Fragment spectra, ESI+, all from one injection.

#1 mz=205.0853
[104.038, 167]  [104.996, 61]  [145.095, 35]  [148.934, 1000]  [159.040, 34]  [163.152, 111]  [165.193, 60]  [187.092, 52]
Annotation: Best ion formula, uncertain: C12H13O3+. A better scan would help confirm this. Much of the strong signal is not assigned to this ion. Retention 12.5 min.

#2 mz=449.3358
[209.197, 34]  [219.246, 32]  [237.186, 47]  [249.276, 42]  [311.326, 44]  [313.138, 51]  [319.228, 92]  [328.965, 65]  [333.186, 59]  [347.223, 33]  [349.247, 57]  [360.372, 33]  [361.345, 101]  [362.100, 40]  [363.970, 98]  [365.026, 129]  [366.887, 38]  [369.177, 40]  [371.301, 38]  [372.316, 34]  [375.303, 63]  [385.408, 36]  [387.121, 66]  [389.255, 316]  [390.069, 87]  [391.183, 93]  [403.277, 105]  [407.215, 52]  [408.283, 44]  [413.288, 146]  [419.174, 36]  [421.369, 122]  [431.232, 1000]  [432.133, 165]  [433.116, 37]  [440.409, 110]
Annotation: Best ion formula, uncertain: C26H45N2O4+. A better scan would help confirm this. Much of the strong signal is not assigned to this ion. Retention 12.6 min.

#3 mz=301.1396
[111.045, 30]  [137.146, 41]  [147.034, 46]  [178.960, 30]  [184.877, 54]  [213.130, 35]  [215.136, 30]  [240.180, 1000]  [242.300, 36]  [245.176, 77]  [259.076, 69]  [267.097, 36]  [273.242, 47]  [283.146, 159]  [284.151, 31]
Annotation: Best ion formula, uncertain: C16H22NaO4+. A better scan would help confirm this. Retention 12.8 min.

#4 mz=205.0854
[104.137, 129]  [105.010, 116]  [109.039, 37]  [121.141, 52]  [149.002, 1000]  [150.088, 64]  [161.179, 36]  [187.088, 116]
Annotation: Best ion formula, uncertain: C12H13O3+. A better scan would help confirm this. Much of the strong signal is not assigned to this ion. Retention 13.3 min.

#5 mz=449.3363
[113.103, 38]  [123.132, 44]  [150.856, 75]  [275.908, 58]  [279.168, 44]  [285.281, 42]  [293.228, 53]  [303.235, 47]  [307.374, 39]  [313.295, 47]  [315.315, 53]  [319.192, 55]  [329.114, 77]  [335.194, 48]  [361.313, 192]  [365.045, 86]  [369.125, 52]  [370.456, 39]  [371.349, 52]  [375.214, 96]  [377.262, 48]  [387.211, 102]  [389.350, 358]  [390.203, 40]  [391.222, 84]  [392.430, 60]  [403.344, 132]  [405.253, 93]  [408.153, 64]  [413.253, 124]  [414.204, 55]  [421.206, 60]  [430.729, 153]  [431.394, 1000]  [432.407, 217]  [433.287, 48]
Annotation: Best ion formula, uncertain: C26H45N2O4+. A better scan would help confirm this. Much of the strong signal is not assigned to this ion. Retention 13.4 min.

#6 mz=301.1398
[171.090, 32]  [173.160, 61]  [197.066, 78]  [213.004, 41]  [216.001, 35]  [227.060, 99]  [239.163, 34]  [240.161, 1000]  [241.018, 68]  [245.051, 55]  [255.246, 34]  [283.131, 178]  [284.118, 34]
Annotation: Ion formula C16H22NaO4+; adduct and structure open. Another ion of the same compound would help confirm this. Retention 13.6 min.

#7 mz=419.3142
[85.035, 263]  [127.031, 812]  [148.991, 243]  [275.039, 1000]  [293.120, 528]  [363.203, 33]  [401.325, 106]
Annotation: Best ion formula, uncertain: C26H43O4+. A better scan would help confirm this. Much of the strong signal is not assigned to this ion. Retention 13.6 min.

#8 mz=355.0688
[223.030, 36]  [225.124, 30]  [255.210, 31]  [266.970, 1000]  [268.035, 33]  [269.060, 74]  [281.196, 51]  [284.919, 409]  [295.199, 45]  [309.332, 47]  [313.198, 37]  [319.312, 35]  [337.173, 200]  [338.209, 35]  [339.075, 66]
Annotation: Reads as siloxane background ion. A better scan would help confirm this. Retention 13.7 min.

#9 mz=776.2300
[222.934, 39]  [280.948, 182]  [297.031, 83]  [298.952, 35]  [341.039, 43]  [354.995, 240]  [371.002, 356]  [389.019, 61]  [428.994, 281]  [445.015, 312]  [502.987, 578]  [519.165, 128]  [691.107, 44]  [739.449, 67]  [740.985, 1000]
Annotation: Reads as siloxane background ion. A better scan would help confirm this. Retention 13.7 min.

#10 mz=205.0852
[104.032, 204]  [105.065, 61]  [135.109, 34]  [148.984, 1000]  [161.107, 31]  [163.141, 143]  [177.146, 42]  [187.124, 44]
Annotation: Best ion formula, uncertain: C12H13O3+. A better scan would help confirm this. Much of the strong signal is not assigned to this ion. Retention 14.1 min.

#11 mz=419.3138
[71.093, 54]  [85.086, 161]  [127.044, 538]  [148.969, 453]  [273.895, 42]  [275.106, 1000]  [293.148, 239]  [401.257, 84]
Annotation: Best ion formula, uncertain: C26H43O4+. A better scan would help confirm this. Much of the strong signal is not assigned to this ion. Retention 14.1 min.

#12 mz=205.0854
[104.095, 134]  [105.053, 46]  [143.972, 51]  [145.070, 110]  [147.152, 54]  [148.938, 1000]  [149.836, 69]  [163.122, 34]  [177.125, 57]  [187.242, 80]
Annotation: Ion formula C12H13O3+; adduct and structure open. A better scan would help confirm this. Much of the strong signal is not assigned to this ion. Retention 14.7 min.

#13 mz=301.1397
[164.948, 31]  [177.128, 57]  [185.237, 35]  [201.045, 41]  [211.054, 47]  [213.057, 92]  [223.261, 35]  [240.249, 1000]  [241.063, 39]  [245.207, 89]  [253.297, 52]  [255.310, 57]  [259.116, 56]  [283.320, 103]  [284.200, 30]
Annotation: Ion formula C16H22NaO4+; adduct and structure open. Another ion of the same compound would help confirm this. Retention 14.8 min.

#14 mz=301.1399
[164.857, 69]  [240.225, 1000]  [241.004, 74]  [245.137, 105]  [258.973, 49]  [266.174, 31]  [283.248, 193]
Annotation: Ion formula C16H22NaO4+; adduct and structure open. Another ion of the same compound would help confirm this. Retention 15.4 min.

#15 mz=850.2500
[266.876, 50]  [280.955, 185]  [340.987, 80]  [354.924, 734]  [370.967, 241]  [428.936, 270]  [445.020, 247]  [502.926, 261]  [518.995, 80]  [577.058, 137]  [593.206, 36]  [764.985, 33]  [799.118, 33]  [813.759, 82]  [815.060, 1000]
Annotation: Reads as siloxane background ion. A better scan would help confirm this. Retention 15.7 min.

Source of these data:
Instrument: LTQ Velos ETD
Study design: Cerebrospinal fluid from patients with undiagnosed diseases, their relatives and a reference population of people with no known metabolic disease was analysed by lipidomics and metabolomics. Each patient is compared against the reference population to find outlying metabolites and lipids.
Run type: blank
Method: LC-MS/MS lipidomics, positive mode
Study: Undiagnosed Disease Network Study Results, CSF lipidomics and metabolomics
